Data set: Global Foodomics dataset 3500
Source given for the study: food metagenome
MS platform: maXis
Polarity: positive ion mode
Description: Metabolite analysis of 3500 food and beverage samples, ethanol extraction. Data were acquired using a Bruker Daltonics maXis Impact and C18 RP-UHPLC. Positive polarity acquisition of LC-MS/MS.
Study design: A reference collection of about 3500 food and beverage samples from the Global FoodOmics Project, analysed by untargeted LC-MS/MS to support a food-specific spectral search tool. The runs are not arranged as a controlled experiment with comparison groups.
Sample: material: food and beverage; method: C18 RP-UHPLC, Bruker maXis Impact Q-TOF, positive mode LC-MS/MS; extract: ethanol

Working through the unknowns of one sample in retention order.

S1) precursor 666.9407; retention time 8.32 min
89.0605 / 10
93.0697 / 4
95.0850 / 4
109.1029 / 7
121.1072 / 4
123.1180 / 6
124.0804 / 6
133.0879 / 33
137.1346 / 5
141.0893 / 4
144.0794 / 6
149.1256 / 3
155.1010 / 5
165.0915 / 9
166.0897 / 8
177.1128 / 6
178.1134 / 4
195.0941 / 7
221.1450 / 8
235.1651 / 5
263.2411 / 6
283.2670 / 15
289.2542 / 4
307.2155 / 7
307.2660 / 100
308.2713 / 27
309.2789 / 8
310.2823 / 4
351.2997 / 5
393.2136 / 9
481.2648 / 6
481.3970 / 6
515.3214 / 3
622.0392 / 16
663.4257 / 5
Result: Fragments with one fitting formula: 123.1180 C9H15+, 89.0605 C4H9O2+. No formula scored well. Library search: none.

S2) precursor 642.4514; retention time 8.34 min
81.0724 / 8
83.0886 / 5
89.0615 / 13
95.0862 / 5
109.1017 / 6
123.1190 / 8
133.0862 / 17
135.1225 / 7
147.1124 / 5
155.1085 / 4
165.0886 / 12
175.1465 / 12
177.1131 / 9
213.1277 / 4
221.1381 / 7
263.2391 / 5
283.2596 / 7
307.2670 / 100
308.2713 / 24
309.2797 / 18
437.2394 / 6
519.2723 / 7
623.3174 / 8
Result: Fragments with one fitting formula: 109.1017 C8H13+, 95.0862 C7H11+. No formula scored well. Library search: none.

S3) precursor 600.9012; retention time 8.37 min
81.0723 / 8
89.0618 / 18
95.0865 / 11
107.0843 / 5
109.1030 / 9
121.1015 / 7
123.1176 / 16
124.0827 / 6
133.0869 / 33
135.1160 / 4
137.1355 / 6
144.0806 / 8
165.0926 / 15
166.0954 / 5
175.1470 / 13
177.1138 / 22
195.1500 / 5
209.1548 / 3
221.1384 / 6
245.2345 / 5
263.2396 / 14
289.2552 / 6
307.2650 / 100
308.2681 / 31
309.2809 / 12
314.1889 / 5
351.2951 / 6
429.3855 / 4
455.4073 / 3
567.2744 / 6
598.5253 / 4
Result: Fragments with one fitting formula: 165.0926 C10H13O2+, 144.0806 C10H10N+, 123.1176 C9H15+, 121.1015 C9H13+, 95.0865 C7H11+. No formula scored well. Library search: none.

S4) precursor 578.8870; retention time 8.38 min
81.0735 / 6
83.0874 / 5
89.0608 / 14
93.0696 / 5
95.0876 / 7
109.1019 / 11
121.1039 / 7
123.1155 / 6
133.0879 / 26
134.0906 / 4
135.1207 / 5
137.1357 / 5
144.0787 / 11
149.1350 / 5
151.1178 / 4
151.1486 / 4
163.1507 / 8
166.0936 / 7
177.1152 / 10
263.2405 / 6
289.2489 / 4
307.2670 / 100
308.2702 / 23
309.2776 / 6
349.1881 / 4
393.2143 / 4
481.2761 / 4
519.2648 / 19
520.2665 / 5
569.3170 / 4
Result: Fragments with one fitting formula: 109.1019 C8H13+, 93.0696 C7H9+, 89.0608 C4H9O2+. No formula scored well. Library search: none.

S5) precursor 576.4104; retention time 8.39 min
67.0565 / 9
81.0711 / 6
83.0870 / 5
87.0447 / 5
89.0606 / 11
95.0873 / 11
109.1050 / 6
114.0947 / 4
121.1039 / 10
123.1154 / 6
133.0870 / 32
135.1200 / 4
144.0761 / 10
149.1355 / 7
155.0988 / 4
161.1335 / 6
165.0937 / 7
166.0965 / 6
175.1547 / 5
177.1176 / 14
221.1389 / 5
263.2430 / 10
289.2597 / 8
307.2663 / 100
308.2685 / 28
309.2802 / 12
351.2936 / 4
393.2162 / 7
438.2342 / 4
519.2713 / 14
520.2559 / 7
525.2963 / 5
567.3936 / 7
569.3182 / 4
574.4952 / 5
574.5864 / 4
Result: Fragments with one fitting formula: 161.1335 C12H17+, 89.0606 C4H9O2+, 87.0447 C4H7O2+, 81.0711 C6H9+. No formula scored well. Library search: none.

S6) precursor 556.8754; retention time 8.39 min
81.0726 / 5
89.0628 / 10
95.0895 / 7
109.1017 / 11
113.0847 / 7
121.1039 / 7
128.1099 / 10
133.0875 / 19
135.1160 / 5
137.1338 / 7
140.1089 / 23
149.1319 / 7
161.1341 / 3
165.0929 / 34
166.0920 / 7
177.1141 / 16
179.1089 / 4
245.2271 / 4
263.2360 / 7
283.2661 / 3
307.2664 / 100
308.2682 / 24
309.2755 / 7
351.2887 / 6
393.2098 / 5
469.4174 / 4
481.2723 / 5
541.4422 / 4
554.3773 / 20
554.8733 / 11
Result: Fragments with one fitting formula: 137.1338 C10H17+, 109.1017 C8H13+. No formula scored well. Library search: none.

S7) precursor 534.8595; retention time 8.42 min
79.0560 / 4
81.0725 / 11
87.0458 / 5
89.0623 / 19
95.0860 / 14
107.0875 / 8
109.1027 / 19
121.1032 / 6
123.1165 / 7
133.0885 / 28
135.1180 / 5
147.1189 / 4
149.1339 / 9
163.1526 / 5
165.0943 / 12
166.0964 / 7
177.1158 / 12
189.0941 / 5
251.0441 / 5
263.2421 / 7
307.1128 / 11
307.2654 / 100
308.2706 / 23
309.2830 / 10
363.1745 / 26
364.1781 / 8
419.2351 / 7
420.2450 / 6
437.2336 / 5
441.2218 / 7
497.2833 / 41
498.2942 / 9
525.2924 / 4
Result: Fragments with one fitting formula: 149.1339 C11H17+, 123.1165 C9H15+, 95.0860 C7H11+. No formula scored well. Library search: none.

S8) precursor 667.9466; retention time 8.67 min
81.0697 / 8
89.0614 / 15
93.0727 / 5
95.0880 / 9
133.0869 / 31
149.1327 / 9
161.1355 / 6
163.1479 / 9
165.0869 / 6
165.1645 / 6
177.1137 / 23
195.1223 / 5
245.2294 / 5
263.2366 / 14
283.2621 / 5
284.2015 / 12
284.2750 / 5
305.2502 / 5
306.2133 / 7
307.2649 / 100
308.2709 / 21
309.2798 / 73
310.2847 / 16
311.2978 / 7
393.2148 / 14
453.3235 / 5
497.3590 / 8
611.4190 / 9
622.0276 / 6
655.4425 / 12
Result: Fragments with one fitting formula: 165.1645 C12H21+, 149.1327 C11H17+, 81.0697 C6H9+. No formula scored well. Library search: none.

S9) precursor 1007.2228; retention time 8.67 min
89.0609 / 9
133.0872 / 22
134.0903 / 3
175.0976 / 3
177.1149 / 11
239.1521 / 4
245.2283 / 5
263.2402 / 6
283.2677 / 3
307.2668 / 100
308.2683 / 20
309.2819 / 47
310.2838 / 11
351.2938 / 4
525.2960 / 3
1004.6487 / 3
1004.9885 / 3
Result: Fragments with one fitting formula: 89.0609 C4H9O2+. No formula scored well. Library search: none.

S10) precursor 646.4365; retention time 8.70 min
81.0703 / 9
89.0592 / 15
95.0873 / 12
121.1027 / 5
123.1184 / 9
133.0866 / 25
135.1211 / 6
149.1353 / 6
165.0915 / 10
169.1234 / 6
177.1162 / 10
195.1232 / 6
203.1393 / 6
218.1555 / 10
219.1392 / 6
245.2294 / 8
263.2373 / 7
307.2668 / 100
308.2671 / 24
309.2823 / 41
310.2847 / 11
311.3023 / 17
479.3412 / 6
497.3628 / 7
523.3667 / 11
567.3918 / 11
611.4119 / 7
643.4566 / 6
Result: Fragments with one fitting formula: 169.1234 C10H17O2+, 89.0592 C4H9O2+, 81.0703 C6H9+. No formula scored well. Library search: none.

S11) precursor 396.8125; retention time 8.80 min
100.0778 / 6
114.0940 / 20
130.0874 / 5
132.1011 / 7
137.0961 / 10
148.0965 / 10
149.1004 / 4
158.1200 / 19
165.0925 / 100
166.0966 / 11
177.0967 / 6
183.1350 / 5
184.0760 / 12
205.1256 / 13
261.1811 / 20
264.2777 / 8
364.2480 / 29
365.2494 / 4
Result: Fragments with one fitting formula: 165.0925 C10H13O2+, 148.0965 C6H14NO3+. No formula scored well. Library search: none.

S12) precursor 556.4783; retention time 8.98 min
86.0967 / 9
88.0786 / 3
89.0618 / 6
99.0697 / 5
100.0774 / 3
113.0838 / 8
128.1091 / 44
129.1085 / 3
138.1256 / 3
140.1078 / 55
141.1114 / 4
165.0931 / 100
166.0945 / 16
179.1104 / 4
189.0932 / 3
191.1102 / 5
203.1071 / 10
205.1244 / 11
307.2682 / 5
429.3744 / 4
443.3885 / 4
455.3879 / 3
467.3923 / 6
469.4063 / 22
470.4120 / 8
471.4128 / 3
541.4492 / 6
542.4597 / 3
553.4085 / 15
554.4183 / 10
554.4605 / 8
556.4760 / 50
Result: Fragments with one fitting formula: 140.1078 C8H14NO+, 86.0967 C5H12N+. No formula scored well. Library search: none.

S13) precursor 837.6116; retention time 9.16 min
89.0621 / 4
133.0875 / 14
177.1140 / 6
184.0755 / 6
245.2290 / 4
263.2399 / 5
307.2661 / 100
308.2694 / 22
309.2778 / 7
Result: Tentative composition C47H86N2O8P+. Another ion of the same compound would help confirm this.
Annotated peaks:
184.0755 = C12H10NO+

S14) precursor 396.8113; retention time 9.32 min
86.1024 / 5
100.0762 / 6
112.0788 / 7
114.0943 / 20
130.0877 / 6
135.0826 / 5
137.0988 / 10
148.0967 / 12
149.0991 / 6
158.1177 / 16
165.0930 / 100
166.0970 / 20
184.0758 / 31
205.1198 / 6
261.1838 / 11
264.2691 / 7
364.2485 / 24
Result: Fragments with one fitting formula: 148.0967 C6H14NO3+, 130.0877 C6H12NO2+. No formula scored well. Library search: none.

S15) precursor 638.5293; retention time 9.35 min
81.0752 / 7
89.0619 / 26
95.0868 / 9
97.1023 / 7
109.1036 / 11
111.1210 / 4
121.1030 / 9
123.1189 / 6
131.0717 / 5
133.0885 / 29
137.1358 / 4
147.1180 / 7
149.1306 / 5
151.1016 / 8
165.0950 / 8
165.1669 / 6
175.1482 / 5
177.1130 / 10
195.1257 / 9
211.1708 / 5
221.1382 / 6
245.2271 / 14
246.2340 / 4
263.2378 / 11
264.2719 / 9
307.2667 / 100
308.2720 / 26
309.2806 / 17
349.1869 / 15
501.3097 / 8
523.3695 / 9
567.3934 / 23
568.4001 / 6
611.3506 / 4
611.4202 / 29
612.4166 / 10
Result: Fragments with one fitting formula: 147.1180 C11H15+, 131.0717 C6H11O3+, 97.1023 C7H13+, 95.0868 C7H11+. No formula scored well. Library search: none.
